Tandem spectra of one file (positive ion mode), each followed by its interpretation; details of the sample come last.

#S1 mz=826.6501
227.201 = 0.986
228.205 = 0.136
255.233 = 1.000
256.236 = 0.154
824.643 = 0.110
Ion formula probably C44H90NO12+. What was isolated is the M+2 isotope of that ion. Eluted at 551 s.

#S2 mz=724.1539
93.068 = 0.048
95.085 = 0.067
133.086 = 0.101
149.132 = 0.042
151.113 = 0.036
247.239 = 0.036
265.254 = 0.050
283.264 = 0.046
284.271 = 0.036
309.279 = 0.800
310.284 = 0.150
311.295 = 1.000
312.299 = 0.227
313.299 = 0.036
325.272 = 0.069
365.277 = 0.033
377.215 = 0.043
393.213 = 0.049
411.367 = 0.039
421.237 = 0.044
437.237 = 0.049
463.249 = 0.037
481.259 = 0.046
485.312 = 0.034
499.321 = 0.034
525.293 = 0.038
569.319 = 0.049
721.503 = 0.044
Fragments with one fitting formula: 133.086 C6H13O3+, 95.085 C7H11+. Eluted at 556 s.

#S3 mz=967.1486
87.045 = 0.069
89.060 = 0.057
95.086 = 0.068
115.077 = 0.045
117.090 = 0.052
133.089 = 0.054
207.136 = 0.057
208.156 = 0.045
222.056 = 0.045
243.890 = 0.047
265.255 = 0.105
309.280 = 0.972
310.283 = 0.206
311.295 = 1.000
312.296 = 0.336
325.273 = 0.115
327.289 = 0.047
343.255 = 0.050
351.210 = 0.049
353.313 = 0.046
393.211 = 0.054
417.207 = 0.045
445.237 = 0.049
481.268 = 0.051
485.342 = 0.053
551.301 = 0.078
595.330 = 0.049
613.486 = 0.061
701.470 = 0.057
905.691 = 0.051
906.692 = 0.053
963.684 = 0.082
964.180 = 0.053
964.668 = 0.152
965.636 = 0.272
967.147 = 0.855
Fragments with one fitting formula: 95.086 C7H11+, 89.060 C4H9O2+. Eluted at 563 s.

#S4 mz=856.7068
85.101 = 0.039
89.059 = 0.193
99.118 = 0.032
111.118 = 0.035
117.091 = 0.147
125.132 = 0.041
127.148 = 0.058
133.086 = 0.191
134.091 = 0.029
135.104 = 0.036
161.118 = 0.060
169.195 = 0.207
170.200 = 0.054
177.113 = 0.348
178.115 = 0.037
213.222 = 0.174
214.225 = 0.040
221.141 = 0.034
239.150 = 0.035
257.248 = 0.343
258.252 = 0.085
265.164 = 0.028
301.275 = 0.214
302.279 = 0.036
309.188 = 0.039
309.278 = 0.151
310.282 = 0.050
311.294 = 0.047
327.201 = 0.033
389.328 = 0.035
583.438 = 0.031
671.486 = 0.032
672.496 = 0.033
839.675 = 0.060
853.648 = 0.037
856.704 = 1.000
Ion C46H98NO12+, likely [M+NH4]+ of C46H94O12; structure open. Eluted at 565 s.
Structure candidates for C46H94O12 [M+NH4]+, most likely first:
CCCCCCCCCCCCOCCOCCOCCOCCOCCOCCOCCOCCOCCOCCOCCOCCCCCCCCCCCC (30%)
not listed (70%)
Assigned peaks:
85.101 C6H13+
111.118 C8H15+
117.091 C6H13O2+
125.132 C9H17+
127.148 C9H19+
161.118 C8H17O3+
169.195 C12H25+
213.222 C14H29O+
239.150 C10H23O6+
257.248 C16H33O2+
265.164 C12H25O6+
301.275 C18H37O3+
309.278 C20H37O2+
311.294 C20H39O2+
327.201 C14H31O8+
856.704 precursor

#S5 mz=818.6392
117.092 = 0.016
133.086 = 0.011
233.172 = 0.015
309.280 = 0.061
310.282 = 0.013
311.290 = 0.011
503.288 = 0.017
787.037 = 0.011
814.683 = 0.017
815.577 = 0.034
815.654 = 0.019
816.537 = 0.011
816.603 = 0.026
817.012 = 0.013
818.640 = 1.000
Fragments with one fitting formula: 133.086 C6H13O3+, 117.092 C6H13O2+. Eluted at 568 s.

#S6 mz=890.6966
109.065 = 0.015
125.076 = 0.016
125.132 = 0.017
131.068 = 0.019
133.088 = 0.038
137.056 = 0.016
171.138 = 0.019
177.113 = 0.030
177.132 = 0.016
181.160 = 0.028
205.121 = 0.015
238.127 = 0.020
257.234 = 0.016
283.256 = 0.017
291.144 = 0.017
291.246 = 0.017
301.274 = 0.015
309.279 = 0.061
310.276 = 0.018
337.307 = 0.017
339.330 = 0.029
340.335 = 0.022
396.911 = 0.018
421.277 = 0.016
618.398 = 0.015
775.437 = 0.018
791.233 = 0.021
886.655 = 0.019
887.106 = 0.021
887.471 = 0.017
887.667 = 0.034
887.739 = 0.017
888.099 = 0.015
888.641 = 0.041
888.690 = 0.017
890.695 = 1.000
Fragments with one fitting formula: 125.132 C9H17+, 109.065 C7H9O+. Eluted at 596 s.

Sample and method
Organism or sample type: Homo sapiens
MS platform: maXis
Extract: methanol 100%
Time: clinic visit
Clinical group: transplant recipients, chronic illness
Side: Left
Treatment: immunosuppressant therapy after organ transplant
Material: face skin swab
Method: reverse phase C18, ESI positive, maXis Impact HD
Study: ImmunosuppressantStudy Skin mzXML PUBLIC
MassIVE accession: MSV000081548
